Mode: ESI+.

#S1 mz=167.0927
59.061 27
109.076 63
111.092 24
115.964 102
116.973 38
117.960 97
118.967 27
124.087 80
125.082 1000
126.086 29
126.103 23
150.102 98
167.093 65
Low-mass fragments fit 125.082 C5H9N4+, 124.087 C6H10N3+, 109.076 C6H9N2+. Retention 10.3 min.

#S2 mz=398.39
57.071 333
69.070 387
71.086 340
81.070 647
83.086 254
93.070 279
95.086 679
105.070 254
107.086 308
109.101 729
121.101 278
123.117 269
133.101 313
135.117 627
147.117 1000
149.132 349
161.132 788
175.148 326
Low-mass fragments fit 161.132 C12H17+, 149.132 C11H17+, 147.117 C11H15+, 135.117 C10H15+, 123.117 C9H15+, 109.101 C8H13+, 107.086 C8H11+, 105.070 C8H9+, 95.086 C7H11+, 93.070 C7H9+, 83.086 C6H11+, 81.070 C6H9+, 71.086 C5H11+, 69.070 C5H9+. Retention 10.3 min.

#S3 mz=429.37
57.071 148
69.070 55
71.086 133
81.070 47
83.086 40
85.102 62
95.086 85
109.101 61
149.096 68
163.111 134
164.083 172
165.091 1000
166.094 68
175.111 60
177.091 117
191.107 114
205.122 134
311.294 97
Low-mass fragments fit 109.101 C8H13+, 95.086 C7H11+, 85.102 C6H13+, 71.086 C5H11+, 69.070 C5H9+, 57.071 C4H9+. Retention 10.3 min.

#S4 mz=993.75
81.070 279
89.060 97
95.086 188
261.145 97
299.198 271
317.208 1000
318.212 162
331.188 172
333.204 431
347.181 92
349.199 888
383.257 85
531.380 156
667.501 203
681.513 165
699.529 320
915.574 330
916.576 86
Low-mass fragments fit 95.086 C7H11+, 89.060 C4H9O2+, 81.070 C6H9+. Retention 10.3 min.

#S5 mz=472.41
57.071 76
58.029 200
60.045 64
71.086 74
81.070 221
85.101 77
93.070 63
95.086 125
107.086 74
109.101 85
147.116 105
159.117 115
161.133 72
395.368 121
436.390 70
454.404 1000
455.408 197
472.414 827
Low-mass fragments fit 161.133 C12H17+, 159.117 C12H15+, 109.101 C8H13+, 107.086 C8H11+, 95.086 C7H11+, 93.070 C7H9+, 85.101 C6H13+, 81.070 C6H9+, 71.086 C5H11+, 60.045 C2H6NO+, 58.029 C2H4NO+. Retention 10.3 min.

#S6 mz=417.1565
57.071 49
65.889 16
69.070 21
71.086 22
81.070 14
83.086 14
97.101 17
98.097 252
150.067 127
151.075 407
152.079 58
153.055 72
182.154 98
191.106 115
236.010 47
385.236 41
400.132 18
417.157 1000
Low-mass fragments fit 153.055 C8H9O3+, 98.097 C6H12N+, 71.086 C5H11+, 69.070 C5H9+, 57.071 C4H9+. Retention 10.3 min.

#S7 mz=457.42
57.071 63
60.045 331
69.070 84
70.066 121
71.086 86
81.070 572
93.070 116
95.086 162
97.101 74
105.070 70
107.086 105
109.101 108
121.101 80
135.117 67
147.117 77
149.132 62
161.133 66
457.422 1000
Low-mass fragments fit 161.133 C12H17+, 149.132 C11H17+, 147.117 C11H15+, 135.117 C10H15+, 109.101 C8H13+, 107.086 C8H11+, 105.070 C8H9+, 97.101 C7H13+, 95.086 C7H11+, 93.070 C7H9+, 81.070 C6H9+, 71.086 C5H11+, 70.066 C4H8N+, 69.070 C5H9+, 60.045 C2H6NO+, 57.071 C4H9+. Commonly read as 70.066 (proline immonium), though other structures fit. Retention 10.3 min.

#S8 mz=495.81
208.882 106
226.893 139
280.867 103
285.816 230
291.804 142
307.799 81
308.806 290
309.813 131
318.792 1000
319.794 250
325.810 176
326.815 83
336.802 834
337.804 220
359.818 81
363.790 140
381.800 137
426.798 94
Likely inorganic or metal-containing ion. Estimated probability 0.80. Retention 10.3 min.

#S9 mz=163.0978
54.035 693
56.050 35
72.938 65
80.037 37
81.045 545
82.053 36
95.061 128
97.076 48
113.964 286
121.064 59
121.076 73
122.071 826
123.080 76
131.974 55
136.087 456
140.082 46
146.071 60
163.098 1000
Low-mass fragments fit 146.071 C8H8N3+, 136.087 C7H10N3+, 123.080 C8H11O+, 122.071 C6H8N3+, 121.076 C7H9N2+, 95.061 C5H7N2+, 81.045 C4H5N2+. Retention 10.3 min.

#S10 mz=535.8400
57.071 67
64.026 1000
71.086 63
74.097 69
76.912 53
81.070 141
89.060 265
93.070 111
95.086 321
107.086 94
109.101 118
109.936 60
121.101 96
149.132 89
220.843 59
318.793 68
Low-mass fragments fit 149.132 C11H17+, 109.101 C8H13+, 107.086 C8H11+, 95.086 C7H11+, 93.070 C7H9+, 89.060 C4H9O2+, 81.070 C6H9+, 74.097 C4H12N+, 71.086 C5H11+, 57.071 C4H9+. Commonly read as 89.060 (polyethylene glycol unit), though other structures fit. Retention 10.3 min.

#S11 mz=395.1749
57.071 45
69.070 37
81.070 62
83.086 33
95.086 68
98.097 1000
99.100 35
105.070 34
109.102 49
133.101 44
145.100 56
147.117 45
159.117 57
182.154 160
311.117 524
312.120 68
Low-mass fragments fit 159.117 C12H15+, 98.097 C6H12N+, 95.086 C7H11+, 81.070 C6H9+. Retention 10.3 min.

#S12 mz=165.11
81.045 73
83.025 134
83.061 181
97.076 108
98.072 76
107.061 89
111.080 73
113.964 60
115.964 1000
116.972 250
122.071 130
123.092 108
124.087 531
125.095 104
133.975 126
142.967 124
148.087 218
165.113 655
Low-mass fragments fit 98.072 C4H8N3+, 97.076 C5H9N2+, 83.061 C4H7N2+. Retention 10.4 min.

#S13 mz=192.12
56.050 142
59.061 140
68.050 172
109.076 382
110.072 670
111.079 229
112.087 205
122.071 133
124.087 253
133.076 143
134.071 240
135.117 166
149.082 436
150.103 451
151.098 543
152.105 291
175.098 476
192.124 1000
Unknown. Retention 10.4 min.

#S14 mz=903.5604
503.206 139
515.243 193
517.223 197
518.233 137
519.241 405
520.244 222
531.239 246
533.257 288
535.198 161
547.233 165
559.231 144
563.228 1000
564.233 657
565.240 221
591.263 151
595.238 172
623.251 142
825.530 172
Unknown. Retention 10.5 min.

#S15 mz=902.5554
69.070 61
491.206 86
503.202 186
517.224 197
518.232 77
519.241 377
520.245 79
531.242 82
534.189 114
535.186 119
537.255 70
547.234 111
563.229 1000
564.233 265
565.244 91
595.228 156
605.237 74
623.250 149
Low-mass fragments fit 69.070 C5H9+. Retention 10.5 min.

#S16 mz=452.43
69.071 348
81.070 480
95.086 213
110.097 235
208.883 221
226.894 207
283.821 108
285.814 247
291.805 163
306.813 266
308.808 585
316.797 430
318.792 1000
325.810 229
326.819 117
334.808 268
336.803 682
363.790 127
Low-mass fragments fit 110.097 C7H12N+, 95.086 C7H11+, 81.070 C6H9+, 69.071 C5H9+. Retention 10.5 min.

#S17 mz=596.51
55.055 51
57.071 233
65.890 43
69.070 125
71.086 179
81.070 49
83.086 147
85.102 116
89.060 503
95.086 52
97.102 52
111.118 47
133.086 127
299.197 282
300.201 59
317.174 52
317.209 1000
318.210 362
Low-mass fragments fit 97.102 C7H13+, 95.086 C7H11+, 89.060 C4H9O2+, 85.102 C6H13+, 83.086 C6H11+, 71.086 C5H11+, 69.070 C5H9+, 55.055 C4H7+. Commonly read as 89.060 (polyethylene glycol unit), though other structures fit. Retention 10.5 min.

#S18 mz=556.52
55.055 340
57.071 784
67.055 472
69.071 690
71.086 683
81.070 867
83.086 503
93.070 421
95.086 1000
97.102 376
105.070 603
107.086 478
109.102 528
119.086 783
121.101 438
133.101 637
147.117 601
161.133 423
Low-mass fragments fit 161.133 C12H17+, 147.117 C11H15+, 119.086 C9H11+, 109.102 C8H13+, 107.086 C8H11+, 105.070 C8H9+, 97.102 C7H13+, 95.086 C7H11+, 93.070 C7H9+, 83.086 C6H11+, 81.070 C6H9+, 71.086 C5H11+, 69.071 C5H9+, 67.055 C5H7+. Retention 10.5 min.

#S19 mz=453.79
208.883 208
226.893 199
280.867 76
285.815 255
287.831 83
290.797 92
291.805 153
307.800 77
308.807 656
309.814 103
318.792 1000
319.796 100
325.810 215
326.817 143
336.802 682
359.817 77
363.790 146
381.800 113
Likely inorganic or metal-containing ion. Estimated probability 0.80. Retention 10.5 min.

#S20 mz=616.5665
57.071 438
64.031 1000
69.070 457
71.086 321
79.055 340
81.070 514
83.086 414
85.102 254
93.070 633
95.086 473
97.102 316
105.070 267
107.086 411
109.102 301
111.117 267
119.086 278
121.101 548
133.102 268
Low-mass fragments fit 119.086 C9H11+, 111.117 C8H15+, 109.102 C8H13+, 107.086 C8H11+, 105.070 C8H9+, 97.102 C7H13+, 95.086 C7H11+, 93.070 C7H9+, 85.102 C6H13+, 83.086 C6H11+, 81.070 C6H9+, 79.055 C6H7+, 71.086 C5H11+, 69.070 C5H9+. Retention 10.5 min.

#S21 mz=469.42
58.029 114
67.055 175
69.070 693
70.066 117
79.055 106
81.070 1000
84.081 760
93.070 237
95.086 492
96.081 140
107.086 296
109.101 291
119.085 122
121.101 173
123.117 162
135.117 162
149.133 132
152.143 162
Low-mass fragments fit 152.143 C10H18N+, 149.133 C11H17+, 135.117 C10H15+, 123.117 C9H15+, 119.085 C9H11+, 109.101 C8H13+, 107.086 C8H11+, 96.081 C6H10N+, 95.086 C7H11+, 93.070 C7H9+, 84.081 C5H10N+, 81.070 C6H9+, 79.055 C6H7+, 70.066 C4H8N+, 69.070 C5H9+, 67.055 C5H7+, 58.029 C2H4NO+. Commonly read as 84.081 (lysine or pipecolate immonium), though other structures fit. Retention 10.5 min.

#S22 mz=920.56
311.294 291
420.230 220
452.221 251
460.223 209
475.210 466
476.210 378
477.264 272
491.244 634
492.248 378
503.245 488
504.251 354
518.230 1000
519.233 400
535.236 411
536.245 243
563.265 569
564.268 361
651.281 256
Likely formula C55H74N4O8 ([M+H]+, ion C55H75N4O8+). What was isolated is the M+1 isotope of that ion. Estimated probability 0.76. Retention 10.5 min.

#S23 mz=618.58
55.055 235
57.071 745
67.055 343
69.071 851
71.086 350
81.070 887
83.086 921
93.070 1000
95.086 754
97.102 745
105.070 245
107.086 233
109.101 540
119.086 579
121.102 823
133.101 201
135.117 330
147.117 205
Low-mass fragments fit 147.117 C11H15+, 135.117 C10H15+, 119.086 C9H11+, 109.101 C8H13+, 107.086 C8H11+, 105.070 C8H9+, 97.102 C7H13+, 95.086 C7H11+, 93.070 C7H9+, 83.086 C6H11+, 81.070 C6H9+, 71.086 C5H11+, 69.071 C5H9+, 67.055 C5H7+, 57.071 C4H9+. Retention 10.6 min.

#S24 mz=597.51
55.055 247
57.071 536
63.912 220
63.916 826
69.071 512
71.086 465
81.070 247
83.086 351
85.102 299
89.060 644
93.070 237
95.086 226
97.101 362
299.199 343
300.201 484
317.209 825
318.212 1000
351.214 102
Low-mass fragments fit 97.101 C7H13+, 95.086 C7H11+, 93.070 C7H9+, 89.060 C4H9O2+, 85.102 C6H13+, 83.086 C6H11+, 81.070 C6H9+, 71.086 C5H11+, 69.071 C5H9+, 55.055 C4H7+. Commonly read as 89.060 (polyethylene glycol unit), though other structures fit. Retention 10.6 min.

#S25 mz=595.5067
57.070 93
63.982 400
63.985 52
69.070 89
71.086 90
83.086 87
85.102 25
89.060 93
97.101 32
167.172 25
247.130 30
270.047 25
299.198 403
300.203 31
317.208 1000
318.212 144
Low-mass fragments fit 89.060 C4H9O2+, 83.086 C6H11+, 71.086 C5H11+, 69.070 C5H9+, 57.070 C4H9+. Retention 10.6 min.

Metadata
Sample origin: Euphorbiaceae
Mass spectrometer: Q-Exactive Plus
Preparation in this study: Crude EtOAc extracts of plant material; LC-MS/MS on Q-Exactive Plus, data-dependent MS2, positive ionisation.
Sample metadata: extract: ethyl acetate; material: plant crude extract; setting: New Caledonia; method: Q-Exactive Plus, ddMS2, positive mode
Project: New Caledonian Euphorbiaceae part2
